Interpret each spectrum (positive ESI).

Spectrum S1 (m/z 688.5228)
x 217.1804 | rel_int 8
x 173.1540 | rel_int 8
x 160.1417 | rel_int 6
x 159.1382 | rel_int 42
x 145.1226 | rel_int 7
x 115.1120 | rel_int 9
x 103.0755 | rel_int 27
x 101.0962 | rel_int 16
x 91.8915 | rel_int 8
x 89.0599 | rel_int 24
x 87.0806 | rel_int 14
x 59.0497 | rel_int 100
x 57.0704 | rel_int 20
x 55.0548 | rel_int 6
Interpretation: Ion C34H74NO12+, likely [M+NH4]+ of C34H70O12; structure open. Class: Organooxygen compounds. Retention time: 5.4 min.
Assigned peaks: 55.0548 C4H7+; 57.0704 C4H9+; 59.0497 C3H7O+; 87.0806 C5H11O+; 89.0599 C4H9O2+; 101.0962 C6H13O+; 103.0755 C5H11O2+; 115.1120 C7H15O+; 145.1226 C8H17O2+; 159.1382 C9H19O2+; 173.1540 C10H21O2+; 217.1804 C12H25O3+

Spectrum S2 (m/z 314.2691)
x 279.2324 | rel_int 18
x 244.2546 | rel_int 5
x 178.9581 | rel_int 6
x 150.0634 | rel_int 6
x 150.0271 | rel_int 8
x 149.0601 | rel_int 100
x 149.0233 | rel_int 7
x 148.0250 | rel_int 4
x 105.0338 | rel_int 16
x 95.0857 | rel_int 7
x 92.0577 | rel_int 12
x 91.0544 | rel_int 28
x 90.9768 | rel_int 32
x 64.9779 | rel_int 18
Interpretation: Ion formula C18H36NO3+; adduct and structure open. Retention time: 5.7 min.

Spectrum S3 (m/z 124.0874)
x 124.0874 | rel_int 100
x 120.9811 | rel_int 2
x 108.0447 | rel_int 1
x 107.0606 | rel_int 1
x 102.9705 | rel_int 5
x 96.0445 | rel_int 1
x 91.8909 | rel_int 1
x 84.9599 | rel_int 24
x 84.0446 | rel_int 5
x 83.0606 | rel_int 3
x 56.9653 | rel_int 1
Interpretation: Ion formula probably C6H10N3+. May be an in-source fragment. Retention time: 5.7 min.

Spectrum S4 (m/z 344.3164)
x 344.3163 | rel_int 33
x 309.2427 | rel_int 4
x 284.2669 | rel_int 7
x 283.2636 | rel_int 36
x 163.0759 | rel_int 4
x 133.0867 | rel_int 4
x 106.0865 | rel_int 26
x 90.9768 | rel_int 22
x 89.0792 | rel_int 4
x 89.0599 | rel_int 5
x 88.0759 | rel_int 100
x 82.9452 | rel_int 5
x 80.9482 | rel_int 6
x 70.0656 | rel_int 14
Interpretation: Tentatively N,N-bis(2-hydroxyethyl)hexadecanamide, CCCCCCCCCCCCCCCC(=O)N(CCO)CCO or a related isomer (C20H41NO3, [M+H]+). Class: Fatty Acyls. Retention time: 5.4 min.
Assigned peaks: 70.0656 C4H8N+; 88.0759 C4H10NO+; 106.0865 C4H12NO2+; 283.2636 C18H35O2+; 344.3163 C20H42NO3+ (precursor)
Possible structures for C20H41NO3 [M+H]+ (probability): N,N-bis(2-hydroxyethyl)hexadecanamide, CCCCCCCCCCCCCCCC(=O)N(CCO)CCO 63%; 2-(2-hydroxyethylamino)ethyl hexadecanoate, CCCCCCCCCCCCCCCC(=O)OCCNCCO (in silico) 4%; other 33%

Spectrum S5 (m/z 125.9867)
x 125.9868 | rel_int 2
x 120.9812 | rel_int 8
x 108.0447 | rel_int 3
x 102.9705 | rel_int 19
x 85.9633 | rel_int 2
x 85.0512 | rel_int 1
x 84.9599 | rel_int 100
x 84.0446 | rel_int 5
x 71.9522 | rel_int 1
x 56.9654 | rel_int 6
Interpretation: Reads as calcium adduct ion (CaC3H4NO2+). Retention time: 5.6 min.

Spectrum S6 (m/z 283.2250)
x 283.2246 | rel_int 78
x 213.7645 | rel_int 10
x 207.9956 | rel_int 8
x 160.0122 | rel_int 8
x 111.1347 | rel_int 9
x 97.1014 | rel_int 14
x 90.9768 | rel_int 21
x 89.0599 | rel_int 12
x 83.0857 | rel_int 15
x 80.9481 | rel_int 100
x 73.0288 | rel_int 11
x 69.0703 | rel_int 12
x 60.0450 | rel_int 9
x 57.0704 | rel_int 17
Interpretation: Likely inorganic or metal-containing ion. This scan alone may not settle the call. Retention time: 5.8 min.

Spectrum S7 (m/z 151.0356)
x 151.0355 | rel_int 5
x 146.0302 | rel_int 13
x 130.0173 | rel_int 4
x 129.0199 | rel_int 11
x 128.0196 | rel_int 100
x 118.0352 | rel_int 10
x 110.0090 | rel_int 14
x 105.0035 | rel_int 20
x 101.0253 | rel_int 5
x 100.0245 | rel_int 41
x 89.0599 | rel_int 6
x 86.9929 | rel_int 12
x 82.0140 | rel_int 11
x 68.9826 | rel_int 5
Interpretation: Reads as magnesium adduct ion (MgC5H7N2O2+). Retention time: 5.4 min.

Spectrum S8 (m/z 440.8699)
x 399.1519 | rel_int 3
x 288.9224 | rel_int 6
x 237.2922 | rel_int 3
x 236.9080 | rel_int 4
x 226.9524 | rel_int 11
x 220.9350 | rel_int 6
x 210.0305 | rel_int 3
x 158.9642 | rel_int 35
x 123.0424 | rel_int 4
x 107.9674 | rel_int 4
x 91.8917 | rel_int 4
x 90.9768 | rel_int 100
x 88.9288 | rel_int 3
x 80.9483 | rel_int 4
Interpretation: Likely inorganic or metal-containing ion. Retention time: 5.7 min.

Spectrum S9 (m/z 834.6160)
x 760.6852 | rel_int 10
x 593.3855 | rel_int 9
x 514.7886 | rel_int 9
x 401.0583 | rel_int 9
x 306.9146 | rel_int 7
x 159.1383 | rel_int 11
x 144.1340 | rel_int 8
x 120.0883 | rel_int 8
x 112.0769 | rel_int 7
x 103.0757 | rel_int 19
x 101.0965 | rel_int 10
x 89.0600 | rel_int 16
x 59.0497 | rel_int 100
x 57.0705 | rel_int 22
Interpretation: Ion C41H88NO15+, likely [M+NH4]+ of C41H84O15; structure open. This scan alone may not settle the call. Retention time: 5.5 min.
Assigned peaks: 57.0705 C4H9+; 59.0497 C3H7O+; 89.0600 C4H9O2+; 101.0965 C6H13O+; 103.0757 C5H11O2+; 159.1383 C9H19O2+

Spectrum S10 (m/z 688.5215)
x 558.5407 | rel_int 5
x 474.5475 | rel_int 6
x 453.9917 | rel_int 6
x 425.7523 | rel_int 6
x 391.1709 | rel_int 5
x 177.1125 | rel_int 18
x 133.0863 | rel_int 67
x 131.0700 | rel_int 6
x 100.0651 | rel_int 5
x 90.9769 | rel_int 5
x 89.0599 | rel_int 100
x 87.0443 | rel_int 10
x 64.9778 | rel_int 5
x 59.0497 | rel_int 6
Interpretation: Tentatively CCCCCCCCCCCCOCCOCCOCCOCCOCCOCCOCCOCCOCCOCCOCCO or a related isomer (C34H70O12, [M+NH4]+). Class: Organooxygen compounds. Retention time: 5.9 min.
Assigned peaks: 59.0497 C3H7O+; 87.0443 C4H7O2+; 89.0599 C4H9O2+; 131.0700 C6H11O3+; 133.0863 C6H13O3+; 177.1125 C8H17O4+
Possible structures for C34H70O12 [M+NH4]+ (probability): CCCCCCCCCCCCOCCOCCOCCOCCOCCOCCOCCOCCOCCOCCOCCO 64%; other 36%

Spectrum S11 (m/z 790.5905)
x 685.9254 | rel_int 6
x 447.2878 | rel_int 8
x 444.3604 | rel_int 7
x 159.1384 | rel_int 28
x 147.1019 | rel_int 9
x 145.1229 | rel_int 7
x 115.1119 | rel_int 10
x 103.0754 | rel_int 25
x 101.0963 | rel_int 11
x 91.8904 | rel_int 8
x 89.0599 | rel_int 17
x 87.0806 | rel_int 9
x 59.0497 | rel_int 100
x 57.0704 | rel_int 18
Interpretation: Ion C39H84NO14+, likely [M+NH4]+ of C39H80O14; structure open. Class: Organooxygen compounds. This scan alone may not settle the call. Retention time: 5.5 min.
Assigned peaks: 57.0704 C4H9+; 59.0497 C3H7O+; 87.0806 C5H11O+; 89.0599 C4H9O2+; 101.0963 C6H13O+; 103.0754 C5H11O2+; 115.1119 C7H15O+; 145.1229 C8H17O2+; 147.1019 C7H15O3+; 159.1384 C9H19O2+

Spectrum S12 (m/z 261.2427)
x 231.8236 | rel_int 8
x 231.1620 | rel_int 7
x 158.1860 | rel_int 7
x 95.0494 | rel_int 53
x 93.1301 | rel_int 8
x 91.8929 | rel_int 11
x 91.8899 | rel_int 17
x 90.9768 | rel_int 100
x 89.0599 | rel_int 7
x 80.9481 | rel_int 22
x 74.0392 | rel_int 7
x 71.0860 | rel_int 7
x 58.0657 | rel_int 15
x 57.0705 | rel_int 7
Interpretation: Ion formula probably C15H33O3+. This scan alone may not settle the call. Some main peaks are unassigned, so the spectrum may be mixed. Retention time: 5.8 min.

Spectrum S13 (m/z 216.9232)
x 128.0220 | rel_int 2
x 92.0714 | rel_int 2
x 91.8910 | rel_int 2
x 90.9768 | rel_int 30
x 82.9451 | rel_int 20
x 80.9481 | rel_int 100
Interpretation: Reads as salt cluster ion (C2O2ClF3Na3+). Retention time: 5.6 min.

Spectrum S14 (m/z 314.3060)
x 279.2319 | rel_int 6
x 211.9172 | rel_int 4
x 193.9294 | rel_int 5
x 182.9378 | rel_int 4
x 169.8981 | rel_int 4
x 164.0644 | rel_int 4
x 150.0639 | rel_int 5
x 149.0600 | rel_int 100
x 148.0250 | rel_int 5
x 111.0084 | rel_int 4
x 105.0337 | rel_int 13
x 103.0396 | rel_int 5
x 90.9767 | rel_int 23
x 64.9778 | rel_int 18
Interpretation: Ion formula probably C19H40NO2+. This spectrum alone may not be enough to confirm it. Retention time: 5.7 min.

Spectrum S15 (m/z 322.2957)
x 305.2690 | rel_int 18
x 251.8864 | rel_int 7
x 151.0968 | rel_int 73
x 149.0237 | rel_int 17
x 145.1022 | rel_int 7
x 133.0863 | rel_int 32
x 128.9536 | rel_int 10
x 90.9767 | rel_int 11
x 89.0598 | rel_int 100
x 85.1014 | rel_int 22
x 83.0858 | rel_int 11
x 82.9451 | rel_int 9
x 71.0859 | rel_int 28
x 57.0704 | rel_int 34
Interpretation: Tentatively 2-[2-(2-undecoxyethoxy)ethoxy]ethanol, CCCCCCCCCCCOCCOCCOCCO or a related isomer (C17H36O4, [M+NH4]+). Class: Organooxygen compounds. Retention time: 5.8 min.
Assigned peaks: 57.0704 C4H9+; 71.0859 C5H11+; 83.0858 C6H11+; 85.1014 C6H13+; 151.0968 C6H15O4+; 305.2690 C17H37O4+
Possible structures for C17H36O4 [M+NH4]+ (probability): 2-[2-(2-undecoxyethoxy)ethoxy]ethanol, CCCCCCCCCCCOCCOCCOCCO 70%; other 30%

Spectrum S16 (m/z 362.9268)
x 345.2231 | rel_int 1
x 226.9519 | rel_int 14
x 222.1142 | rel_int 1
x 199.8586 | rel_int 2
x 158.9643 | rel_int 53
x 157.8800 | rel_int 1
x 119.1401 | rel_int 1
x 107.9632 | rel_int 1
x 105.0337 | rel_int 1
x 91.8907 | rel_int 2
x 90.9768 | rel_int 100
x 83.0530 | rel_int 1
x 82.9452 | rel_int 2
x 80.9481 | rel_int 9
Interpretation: Likely inorganic or metal-containing ion. Retention time: 5.6 min.

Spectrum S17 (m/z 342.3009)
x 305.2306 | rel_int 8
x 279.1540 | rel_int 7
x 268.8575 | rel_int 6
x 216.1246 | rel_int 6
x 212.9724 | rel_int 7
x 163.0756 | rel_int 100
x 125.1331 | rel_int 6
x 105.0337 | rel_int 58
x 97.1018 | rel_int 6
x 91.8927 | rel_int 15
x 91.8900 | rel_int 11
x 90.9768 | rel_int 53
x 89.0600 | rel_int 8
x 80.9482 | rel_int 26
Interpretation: Ion formula C20H40NO3+; adduct and structure open. This scan alone may not settle the call. Retention time: 5.7 min.

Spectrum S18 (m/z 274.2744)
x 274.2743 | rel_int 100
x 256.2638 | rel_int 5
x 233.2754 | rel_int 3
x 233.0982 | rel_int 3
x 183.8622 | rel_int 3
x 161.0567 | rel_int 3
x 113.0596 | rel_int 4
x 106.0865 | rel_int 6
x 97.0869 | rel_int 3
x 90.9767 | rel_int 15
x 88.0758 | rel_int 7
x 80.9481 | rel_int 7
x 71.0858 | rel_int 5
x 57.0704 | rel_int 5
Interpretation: Ion formula C16H36NO2+; adduct and structure open. Retention time: 5.8 min.

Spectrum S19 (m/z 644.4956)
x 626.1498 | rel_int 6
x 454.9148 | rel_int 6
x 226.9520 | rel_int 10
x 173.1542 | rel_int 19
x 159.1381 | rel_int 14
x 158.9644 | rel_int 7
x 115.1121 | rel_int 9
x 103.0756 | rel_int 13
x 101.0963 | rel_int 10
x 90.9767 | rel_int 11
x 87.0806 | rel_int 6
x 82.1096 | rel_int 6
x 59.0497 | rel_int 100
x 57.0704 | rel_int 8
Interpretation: Ion C32H70NO11+, likely [M+NH4]+ of C32H66O11; structure open. Class: Organooxygen compounds. Retention time: 5.5 min.
Assigned peaks: 57.0704 C4H9+; 59.0497 C3H7O+; 87.0806 C5H11O+; 101.0963 C6H13O+; 103.0756 C5H11O2+; 115.1121 C7H15O+; 159.1381 C9H19O2+; 173.1542 C10H21O2+

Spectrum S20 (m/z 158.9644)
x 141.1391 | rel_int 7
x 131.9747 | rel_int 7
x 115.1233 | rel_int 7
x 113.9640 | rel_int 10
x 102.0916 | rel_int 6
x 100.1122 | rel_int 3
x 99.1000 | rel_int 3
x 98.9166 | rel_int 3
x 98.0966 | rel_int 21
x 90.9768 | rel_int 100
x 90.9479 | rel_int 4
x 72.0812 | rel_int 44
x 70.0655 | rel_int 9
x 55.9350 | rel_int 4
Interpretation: Likely inorganic or metal-containing ion. This scan alone may not settle the call. Retention time: 5.9 min.

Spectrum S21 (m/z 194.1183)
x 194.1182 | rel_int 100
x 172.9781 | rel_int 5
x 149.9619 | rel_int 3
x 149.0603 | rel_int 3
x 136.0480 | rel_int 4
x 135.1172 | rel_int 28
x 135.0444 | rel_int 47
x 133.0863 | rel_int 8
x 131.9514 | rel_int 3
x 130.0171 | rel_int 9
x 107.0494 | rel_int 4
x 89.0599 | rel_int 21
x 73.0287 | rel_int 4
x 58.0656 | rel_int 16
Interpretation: Ion formula probably C11H16NO2+. Retention time: 5.7 min.
Assigned peaks: 58.0656 C3H8N+; 73.0287 C3H5O2+; 107.0494 C7H7O+; 135.0444 C8H7O2+; 135.1172 C10H15+; 149.0603 C9H9O2+; 194.1182 C11H16NO2+ (precursor)
Possible structures (probability): (3-carboxyphenyl)methyl-trimethylazanium, C[N+](C)(C)Cc1cccc(C(=O)O)c1 as [M]+ 30%; (4-carboxyphenyl)methyl-trimethylazanium, C[N+](C)(C)Cc1ccc(C(=O)O)cc1 as [M]+ 17%; 1,3-Benzodioxolylbutanamine, CCC(N)Cc1ccc2c(c1)OCO2 as [M+H]+ 7%; other 46%

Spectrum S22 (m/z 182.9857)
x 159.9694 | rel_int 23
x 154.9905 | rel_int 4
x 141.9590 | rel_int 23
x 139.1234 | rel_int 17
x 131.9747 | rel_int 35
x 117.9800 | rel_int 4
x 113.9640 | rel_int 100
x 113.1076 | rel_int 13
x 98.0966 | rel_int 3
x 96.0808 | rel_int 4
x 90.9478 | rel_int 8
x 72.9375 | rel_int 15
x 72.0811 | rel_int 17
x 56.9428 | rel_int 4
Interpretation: Likely inorganic or metal-containing ion. Retention time: 5.6 min.

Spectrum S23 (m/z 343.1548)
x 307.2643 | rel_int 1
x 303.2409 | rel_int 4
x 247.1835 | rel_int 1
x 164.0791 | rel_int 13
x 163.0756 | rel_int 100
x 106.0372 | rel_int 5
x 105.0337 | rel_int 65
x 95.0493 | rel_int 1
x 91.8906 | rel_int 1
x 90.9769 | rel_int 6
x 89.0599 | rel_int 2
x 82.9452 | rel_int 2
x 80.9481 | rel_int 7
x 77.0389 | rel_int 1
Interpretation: Likely Di(propylene glycol) dibenzoate, CC(COCC(C)OC(=O)c1ccccc1)OC(=O)c1ccccc1 or a close isomer (C20H22O5, [M+H]+). Class: Benzene and substituted derivatives. This scan alone may not settle the call. Retention time: 5.6 min.
Assigned peaks: 105.0337 C7H5O+; 163.0756 C10H11O2+
Possible structures for C20H22O5 [M+H]+ (probability): Di(propylene glycol) dibenzoate, CC(COCC(C)OC(=O)c1ccccc1)OC(=O)c1ccccc1 26%; 2-(2-benzoyloxypropoxy)propyl benzoate, CC(COC(=O)c1ccccc1)OCC(C)OC(=O)c1ccccc1 17%; 3-(3-benzoyloxypropoxy)propyl benzoate, O=C(OCCCOCCCOC(=O)c1ccccc1)c1ccccc1 6%; 2-(1-benzoyloxypropan-2-yloxy)propyl benzoate, CC(COC(=O)c1ccccc1)OC(C)COC(=O)c1ccccc1 3%; other 48%

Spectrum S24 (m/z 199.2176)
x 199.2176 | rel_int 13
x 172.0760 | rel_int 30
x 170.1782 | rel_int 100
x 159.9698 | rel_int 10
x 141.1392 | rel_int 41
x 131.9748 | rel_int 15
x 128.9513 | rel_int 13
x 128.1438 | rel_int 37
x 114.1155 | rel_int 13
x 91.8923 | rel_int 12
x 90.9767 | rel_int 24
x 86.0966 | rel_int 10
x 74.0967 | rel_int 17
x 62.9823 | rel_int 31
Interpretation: Fragments with one fitting formula: 141.1392 C8H17N2+, 128.1438 C8H18N+, 86.0966 C5H12N+, 74.0967 C4H12N+. Formula candidates: C12H27N2+ 0.21. Retention time: 5.6 min.

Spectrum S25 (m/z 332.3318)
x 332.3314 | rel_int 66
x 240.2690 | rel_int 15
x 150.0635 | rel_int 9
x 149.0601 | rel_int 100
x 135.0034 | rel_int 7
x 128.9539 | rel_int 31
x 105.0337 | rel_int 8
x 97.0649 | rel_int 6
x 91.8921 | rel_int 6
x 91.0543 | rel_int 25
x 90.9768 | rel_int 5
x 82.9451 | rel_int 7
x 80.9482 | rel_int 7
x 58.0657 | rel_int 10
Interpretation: Ion formula C23H42N+; adduct and structure open. Some main peaks are unassigned, so the spectrum may be mixed. Retention time: 5.7 min.

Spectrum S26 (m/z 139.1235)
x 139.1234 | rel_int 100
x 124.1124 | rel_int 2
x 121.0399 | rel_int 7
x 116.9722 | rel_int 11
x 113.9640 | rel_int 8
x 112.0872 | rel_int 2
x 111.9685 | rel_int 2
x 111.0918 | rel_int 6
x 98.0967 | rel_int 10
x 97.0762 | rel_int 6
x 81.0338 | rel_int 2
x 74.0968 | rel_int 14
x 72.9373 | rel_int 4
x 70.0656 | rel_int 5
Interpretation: Ion formula probably C8H15N2+. This spectrum alone may not be enough to confirm it. Retention time: 5.7 min.

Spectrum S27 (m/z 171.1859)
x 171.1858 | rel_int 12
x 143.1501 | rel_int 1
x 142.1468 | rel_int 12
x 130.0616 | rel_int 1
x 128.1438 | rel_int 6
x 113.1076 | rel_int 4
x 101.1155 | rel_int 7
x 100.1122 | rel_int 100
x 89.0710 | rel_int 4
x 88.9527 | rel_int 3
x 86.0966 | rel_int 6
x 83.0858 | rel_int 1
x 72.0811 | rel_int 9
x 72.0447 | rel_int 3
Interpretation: Ion C10H23N2+, likely [M+H]+ of C10H22N2; structure open. Retention time: 5.8 min.
Assigned peaks: 72.0811 C4H10N+; 86.0966 C5H12N+; 100.1122 C6H14N+; 128.1438 C8H18N+; 171.1858 C10H23N2+ (precursor)
Possible structures for C10H22N2 [M+H]+ (probability): N,N,N',N'-tetraethylethene-1,2-diamine, CCN(C=CN(CC)CC)CC 17%; other 83%

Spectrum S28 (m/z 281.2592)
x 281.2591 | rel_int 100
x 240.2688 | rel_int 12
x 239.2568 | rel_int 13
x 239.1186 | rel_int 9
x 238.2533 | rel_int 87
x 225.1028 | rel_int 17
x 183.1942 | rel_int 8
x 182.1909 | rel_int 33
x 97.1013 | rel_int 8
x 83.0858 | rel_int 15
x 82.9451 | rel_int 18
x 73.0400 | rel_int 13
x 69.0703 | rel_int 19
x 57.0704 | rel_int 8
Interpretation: Ion C17H33N2O+, likely [M+H]+ of C17H32N2O; structure open. Retention time: 5.8 min.
Assigned peaks: 57.0704 C4H9+; 69.0703 C5H9+; 73.0400 C2H5N2O+; 83.0858 C6H11+; 97.1013 C7H13+; 182.1909 C12H24N+; 238.2533 C16H32N+; 281.2591 C17H33N2O+ (precursor)

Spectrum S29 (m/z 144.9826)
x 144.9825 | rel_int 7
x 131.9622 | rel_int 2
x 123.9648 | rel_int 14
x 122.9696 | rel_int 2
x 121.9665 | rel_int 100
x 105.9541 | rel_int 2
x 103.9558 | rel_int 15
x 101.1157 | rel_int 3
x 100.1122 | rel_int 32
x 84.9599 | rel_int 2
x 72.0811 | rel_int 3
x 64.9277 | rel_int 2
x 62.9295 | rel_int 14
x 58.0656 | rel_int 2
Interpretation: Likely inorganic or metal-containing ion. Retention time: 5.8 min.

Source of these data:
Source: Homo sapiens
Instrument: Q Exactive
Sample metadata: material: serum
Title: U19 T1000 Serum Untargeted Metabolomics
Tags: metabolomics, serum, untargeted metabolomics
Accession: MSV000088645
